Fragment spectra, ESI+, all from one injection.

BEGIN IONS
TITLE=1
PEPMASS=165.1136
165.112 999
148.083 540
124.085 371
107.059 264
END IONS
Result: Tentative composition C8H13N4+. This ion alone may not settle the call. It comes off at 9.2 min.

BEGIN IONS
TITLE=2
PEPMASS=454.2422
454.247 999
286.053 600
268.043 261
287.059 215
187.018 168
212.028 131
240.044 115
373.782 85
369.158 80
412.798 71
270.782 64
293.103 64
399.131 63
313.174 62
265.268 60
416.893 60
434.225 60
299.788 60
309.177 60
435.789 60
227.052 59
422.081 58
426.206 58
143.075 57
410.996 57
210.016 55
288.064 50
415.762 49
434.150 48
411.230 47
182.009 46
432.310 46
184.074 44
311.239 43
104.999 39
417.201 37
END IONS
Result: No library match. Tentative formulas, best first: C27H36NO3S+ 0.19. It comes off at 6.5 min.

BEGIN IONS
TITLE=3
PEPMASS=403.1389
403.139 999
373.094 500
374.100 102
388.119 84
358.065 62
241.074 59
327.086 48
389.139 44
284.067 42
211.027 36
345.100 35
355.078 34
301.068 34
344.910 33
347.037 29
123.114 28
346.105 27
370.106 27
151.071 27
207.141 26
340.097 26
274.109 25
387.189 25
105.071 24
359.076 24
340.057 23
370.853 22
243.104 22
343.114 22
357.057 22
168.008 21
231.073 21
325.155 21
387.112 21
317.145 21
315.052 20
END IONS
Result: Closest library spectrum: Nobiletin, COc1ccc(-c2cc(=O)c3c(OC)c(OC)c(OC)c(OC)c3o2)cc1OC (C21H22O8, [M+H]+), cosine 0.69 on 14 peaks; too weak to name it. Tentative formulas, best first: C20H21F2N4OS+ 0.90. Top candidate: [M+H]+ of C20H20F2N4OS. Assuming C20H21F2N4OS+: main product ions: 373.094 C18H15F2N4OS+, 359.076 C17H13F2N4OS+, 317.145 C18H19F2N2O+, 315.052 C15H9F2N4S+, 241.074 C17H9N2+, 231.073 C13H9F2N2+, 151.071 C5H12FN2S+. It comes off at 4.7 min.

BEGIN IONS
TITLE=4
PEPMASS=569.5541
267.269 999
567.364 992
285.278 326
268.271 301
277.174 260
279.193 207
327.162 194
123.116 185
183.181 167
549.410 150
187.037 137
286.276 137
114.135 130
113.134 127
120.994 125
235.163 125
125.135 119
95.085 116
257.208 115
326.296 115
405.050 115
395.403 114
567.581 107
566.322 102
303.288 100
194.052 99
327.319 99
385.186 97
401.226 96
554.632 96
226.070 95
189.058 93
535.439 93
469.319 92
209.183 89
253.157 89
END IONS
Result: Ion formula C36H73O4+; adduct and structure open. A better scan would help confirm this. Much of the strong signal is not assigned to this ion. It comes off at 8.1 min.

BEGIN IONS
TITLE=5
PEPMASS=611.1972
303.085 999 C16H15O6+
129.055 277 C6H9O3+
465.151 191 C26H25O8+ (C2H10O7 lost)
369.090 184
413.111 161
555.109 160
177.058 146
530.779 145
419.135 135 C21H23O9+ (C7H12O6 lost)
194.949 117
346.099 117
431.146 115 C26H23O6+ (C2H12O9 lost)
289.054 109 C11H13O9+
311.202 108 C21H27O2+
449.148 108
609.190 108
562.340 105
153.019 101 C7H5O4+
179.033 92 C9H7O4+
514.154 91
503.817 86
568.758 83
430.827 80
596.733 77
344.030 75
611.204 72
299.074 71 C13H15O8+
447.138 69
567.153 68
212.035 61
581.803 60
531.163 58
577.936 57
451.152 55
245.047 54
524.149 52
END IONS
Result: Likely Hesperidin, COc1ccc(C2CC(=O)c3c(O)cc(OC4OC(COC5OC(C)C(O)C(O)C5O)C(O)C(O)C4O)cc3O2)cc1O or a close isomer (C28H34O15, [M+H]+). Class: Flavonoids. It comes off at 3.2 min.
Chance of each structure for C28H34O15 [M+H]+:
- COc1ccc(C2CC(=O)c3c(O)cc(OC4OC(C)C(O)C(O)C4OC4OC(CO)C(O)C(O)C4O)cc3O2)cc1O 0.04
- Hesperidin, COc1ccc(C2CC(=O)c3c(O)cc(OC4OC(COC5OC(C)C(O)C(O)C5O)C(O)C(O)C4O)cc3O2)cc1O 0.03
- Clematin, COc1cc(C2CC(=O)c3c(O)cc(OC4OC(COC5OC(C)C(O)C(O)C5O)C(O)C(O)C4O)cc3O2)ccc1O 0.03
- something else 0.90

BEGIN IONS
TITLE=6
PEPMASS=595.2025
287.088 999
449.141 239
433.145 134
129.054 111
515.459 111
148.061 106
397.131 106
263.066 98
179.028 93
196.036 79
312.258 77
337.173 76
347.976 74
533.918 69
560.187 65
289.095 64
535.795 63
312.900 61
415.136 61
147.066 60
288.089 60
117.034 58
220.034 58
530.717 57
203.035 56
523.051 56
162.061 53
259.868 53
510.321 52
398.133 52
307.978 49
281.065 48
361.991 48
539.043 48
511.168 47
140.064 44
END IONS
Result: Likely formula C28H34O14 ([M+H]+, ion C28H35O14+). It comes off at 3.6 min.

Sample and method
Organism or sample type: Homo sapiens
Mass spectrometer: maXis
Material: saliva
Clinical group: severe dental caries
Dentition stage: Mixed
Extract: methanol-water (4:1)
Method: C18 reverse phase, ESI positive, maXis
Data set: Children Saliva
Repository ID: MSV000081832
